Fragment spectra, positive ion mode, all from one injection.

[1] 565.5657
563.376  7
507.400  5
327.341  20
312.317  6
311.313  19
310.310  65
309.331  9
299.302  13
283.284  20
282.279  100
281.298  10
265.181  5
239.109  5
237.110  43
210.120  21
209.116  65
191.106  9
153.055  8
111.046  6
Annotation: Likely N-[2-(hexadecanoylamino)ethyl]octadecanamide, CCCCCCCCCCCCCCCCCC(=O)NCCNC(=O)CCCCCCCCCCCCCCC or a close isomer (C36H72N2O2, [M+H]+). Much of the strong signal is not assigned to this ion. Retention 10.9 min.

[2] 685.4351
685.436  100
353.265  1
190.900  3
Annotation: Reads as siloxane background ion. A better scan would help confirm this. Retention 11.2 min.

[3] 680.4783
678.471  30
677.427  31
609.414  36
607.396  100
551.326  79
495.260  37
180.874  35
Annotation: Ion formula probably C42H67NO4P+. A better scan would help confirm this. Retention 11.3 min.

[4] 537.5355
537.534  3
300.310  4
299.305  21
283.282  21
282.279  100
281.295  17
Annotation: Tentatively N-[2-(hexadecanoylamino)ethyl]hexadecanamide, CCCCCCCCCCCCCCCC(=O)NCCNC(=O)CCCCCCCCCCCCCCC or a related isomer (C34H68N2O2, [M+H]+). Class: Fatty Acyls. Retention 11.4 min.
Possible structures for C34H68N2O2 [M+H]+ (probability): N-[2-(hexadecanoylamino)ethyl]hexadecanamide, CCCCCCCCCCCCCCCC(=O)NCCNC(=O)CCCCCCCCCCCCCCC (0.68); other (0.32)
Annotated peaks: 537.534 C34H69N2O2+ precursor; 299.305 C18H39N2O+; 282.279 C18H36NO+; 281.295 C18H37N2+

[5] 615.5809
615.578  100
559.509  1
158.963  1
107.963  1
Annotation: Reads as inorganic or metal-containing ion. A better scan would help confirm this. Retention 11.8 min.

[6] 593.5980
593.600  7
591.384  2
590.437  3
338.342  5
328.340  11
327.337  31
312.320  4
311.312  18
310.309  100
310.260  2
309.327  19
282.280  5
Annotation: Ion formula probably C38H77N2O2+. This spectrum alone may not be enough to confirm it. Retention 11.9 min.
Possible structures for C38H76N2O2 [M+H]+ (probability): CCCCCCCCCCCCCCCCCC(=O)NCCNC(=O)CCCCCCCCCCCCCCCCC (0.52); N-(2-aminoethyl)-N-octadecanoyloctadecanamide, CCCCCCCCCCCCCCCCCC(=O)N(CCN)C(=O)CCCCCCCCCCCCCCCCC (0.03); other (0.45)
Annotated peaks: 593.600 C38H77N2O2+ precursor; 327.337 C20H43N2O+; 310.309 C20H40NO+

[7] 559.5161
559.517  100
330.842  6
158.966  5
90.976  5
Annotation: Reads as inorganic or metal-containing ion. A better scan would help confirm this. Retention 11.9 min.

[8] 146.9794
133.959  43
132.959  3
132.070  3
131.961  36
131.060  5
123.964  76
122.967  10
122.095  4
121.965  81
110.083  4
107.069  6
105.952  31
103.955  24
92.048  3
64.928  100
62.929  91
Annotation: Reads as inorganic or metal-containing ion. Retention 12.2 min.

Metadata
Organism: Acinonyx jubatus
Acquired on: maXis
Preparation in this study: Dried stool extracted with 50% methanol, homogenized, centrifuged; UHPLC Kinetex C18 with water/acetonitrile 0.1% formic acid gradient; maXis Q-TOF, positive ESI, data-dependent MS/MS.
Material: feces
Treatment: pre-transition diet
Health: healthy
Study: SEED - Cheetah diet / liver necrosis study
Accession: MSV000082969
